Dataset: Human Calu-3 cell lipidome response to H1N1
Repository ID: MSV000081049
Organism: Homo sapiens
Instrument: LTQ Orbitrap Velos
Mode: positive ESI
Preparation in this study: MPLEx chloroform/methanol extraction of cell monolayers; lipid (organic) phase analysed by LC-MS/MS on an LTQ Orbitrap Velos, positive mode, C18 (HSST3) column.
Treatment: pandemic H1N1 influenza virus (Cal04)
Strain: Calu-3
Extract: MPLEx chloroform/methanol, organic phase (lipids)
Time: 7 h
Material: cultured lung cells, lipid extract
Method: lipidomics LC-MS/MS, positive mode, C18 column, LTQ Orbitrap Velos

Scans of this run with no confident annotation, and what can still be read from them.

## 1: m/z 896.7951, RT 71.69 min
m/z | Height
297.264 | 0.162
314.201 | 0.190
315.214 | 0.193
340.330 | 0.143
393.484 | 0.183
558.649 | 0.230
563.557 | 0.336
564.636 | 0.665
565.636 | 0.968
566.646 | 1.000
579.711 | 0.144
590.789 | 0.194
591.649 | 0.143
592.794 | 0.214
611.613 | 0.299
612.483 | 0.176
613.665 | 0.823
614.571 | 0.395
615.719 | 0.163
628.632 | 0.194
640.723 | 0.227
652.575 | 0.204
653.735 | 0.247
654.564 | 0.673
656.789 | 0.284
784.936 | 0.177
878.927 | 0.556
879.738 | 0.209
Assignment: Tentative composition C54H106NO8+. Another ion of the same compound would help confirm this.

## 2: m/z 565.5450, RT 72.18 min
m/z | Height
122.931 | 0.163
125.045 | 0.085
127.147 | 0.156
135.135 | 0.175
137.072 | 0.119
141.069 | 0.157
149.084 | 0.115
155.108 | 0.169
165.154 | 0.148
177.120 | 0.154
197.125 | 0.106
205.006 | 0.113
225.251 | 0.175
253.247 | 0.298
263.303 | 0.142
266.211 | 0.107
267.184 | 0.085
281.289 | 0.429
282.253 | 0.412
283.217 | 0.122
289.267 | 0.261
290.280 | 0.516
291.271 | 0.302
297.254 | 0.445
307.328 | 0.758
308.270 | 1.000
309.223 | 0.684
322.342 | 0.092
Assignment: Low-mass fragments fit 141.069 C11H9+, 127.147 C9H19+.

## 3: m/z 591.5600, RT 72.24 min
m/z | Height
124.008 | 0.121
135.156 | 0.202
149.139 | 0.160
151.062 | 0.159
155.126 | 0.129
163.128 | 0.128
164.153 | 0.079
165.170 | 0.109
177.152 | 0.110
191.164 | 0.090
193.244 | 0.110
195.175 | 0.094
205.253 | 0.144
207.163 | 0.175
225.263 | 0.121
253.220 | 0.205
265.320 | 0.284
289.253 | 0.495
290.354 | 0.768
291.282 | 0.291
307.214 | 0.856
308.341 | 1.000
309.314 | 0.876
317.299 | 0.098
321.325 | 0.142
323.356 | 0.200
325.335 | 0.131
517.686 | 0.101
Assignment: Low-mass fragments fit 149.139 C5H17N4O+.

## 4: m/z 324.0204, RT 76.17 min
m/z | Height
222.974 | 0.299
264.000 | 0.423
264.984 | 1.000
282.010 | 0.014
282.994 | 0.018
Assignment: Formula candidates: C10H14NO7S2+ (100% of fragment height). Mass differences fit C2H4O2 to 264.000.

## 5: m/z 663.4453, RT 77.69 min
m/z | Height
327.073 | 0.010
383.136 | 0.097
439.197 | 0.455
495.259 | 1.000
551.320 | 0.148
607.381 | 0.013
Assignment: Formula candidates: C38H63O9+ (100% of fragment height). The first would be C38H62O9 as [M+H]+. Under C38H63O9+: fragments: 551.320 C30H47O9+, 495.259 C26H39O9+, 439.197 C22H31O9+, 383.136 C18H23O9+.

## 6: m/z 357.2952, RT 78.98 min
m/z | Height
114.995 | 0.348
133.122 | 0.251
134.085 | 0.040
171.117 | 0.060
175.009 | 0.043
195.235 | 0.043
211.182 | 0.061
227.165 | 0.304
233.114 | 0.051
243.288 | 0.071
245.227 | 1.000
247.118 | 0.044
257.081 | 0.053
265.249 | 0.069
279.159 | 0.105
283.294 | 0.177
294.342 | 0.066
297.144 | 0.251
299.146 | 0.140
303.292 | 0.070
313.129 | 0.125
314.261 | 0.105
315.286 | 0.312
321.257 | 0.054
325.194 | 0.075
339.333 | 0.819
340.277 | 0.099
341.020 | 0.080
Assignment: Mass differences fit C2H2O to 315.286, C2H2O3 to 283.294. Low-mass fragments fit 133.122 C7H17O2+.

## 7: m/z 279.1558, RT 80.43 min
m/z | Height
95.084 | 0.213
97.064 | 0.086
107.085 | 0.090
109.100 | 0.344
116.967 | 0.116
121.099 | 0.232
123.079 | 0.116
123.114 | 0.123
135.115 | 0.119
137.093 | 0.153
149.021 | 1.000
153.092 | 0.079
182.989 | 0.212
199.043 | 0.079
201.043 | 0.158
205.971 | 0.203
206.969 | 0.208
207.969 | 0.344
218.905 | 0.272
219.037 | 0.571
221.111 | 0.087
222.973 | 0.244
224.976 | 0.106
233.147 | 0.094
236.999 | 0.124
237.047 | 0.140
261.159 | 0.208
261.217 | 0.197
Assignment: Low-mass fragments fit 153.092 C9H13O2+, 107.085 C8H11+.

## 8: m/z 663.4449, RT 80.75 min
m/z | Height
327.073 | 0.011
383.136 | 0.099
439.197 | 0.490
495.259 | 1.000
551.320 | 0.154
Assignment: Formula candidates: C38H63O9+ (96% of fragment height).

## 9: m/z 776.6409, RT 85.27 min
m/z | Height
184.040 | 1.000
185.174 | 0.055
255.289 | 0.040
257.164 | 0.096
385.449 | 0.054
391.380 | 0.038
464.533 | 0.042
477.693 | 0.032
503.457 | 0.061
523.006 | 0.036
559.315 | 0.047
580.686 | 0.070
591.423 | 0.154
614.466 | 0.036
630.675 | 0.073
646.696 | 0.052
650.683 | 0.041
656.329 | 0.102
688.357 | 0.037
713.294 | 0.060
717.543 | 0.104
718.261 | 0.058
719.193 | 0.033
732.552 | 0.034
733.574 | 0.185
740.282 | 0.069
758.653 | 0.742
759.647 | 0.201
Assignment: Tentative composition C47H86NO7+.
